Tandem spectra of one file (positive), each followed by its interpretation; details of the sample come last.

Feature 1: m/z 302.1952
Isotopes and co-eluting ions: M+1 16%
25-100%: 302.1953 [precursor]; 102.0908 [C5H12NO+]. 5-25%: 283.8276; 123.1162 [C9H15+]; 108.1348; 107.9816; 84.0804 [C5H10N+]; 82.9344; 81.0695 [C6H9+]; 65.0363; 65.0196.
-> Tentatively CC1(C)CC(OC(=O)CCC(=O)O)CC(C)(C)N1CCO (C15H27NO5, [M+H]+). RT 271 s. Energy setting: 35.
Structure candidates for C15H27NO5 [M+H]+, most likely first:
  CC1(C)CC(OC(=O)CCC(=O)O)CC(C)(C)N1CCO (0.63)
  CC1(C)CC(O)CC(C)(C)N1CCOC(=O)CCC(=O)O (0.05)
  CCON1C(C)(C)CC(OC(=O)CCC(=O)O)CC1(C)C (0.04)
  CC(O)N1C(C)(C)CC(OC(=O)CCC(=O)O)CC1(C)C (0.03)
  other (0.25)

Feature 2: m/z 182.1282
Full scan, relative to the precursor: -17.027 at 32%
25-100%: 182.1279 [precursor]; 173.9912; 164.9750; 149.0565; 138.1018 [C7H12N3+]; 123.0911 [C7H11N2+]; 121.0756 [C7H9N2+]; 97.0756 [C5H9N2+]; 73.0660; 71.0680; 70.0648 [C4H8N+]; 68.0492 [C4H6N+].
-> Best ion formula, uncertain: C9H16N3O+. RT 273 s. Energy setting: 35.
Structure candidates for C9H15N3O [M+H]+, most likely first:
  CC(C=NCC(=O)N1CCC1)=CN (0.07)
  4-(4,5-dimethylimidazol-1-yl)pyrrolidin-3-ol, Cc1ncn(C2CNCC2O)c1C (0.03)
  other (0.90)

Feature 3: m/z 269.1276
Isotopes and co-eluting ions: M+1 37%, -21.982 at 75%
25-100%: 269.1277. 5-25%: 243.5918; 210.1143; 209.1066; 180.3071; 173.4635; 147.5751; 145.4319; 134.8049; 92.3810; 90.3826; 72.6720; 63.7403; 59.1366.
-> The ion is C16H17N2O2+. This scan alone may not settle the call. RT 273 s. Energy setting: 35.

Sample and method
Organism: Homo sapiens
Acquired on: Obitrap ID-X Tribrid
Time: 219 days post-mortem
Decomposition stage: Skeletonised
Clinical group: deceased body donor
Method: HILIC, positive ESI, metabolomics
Material: tibial bone
Data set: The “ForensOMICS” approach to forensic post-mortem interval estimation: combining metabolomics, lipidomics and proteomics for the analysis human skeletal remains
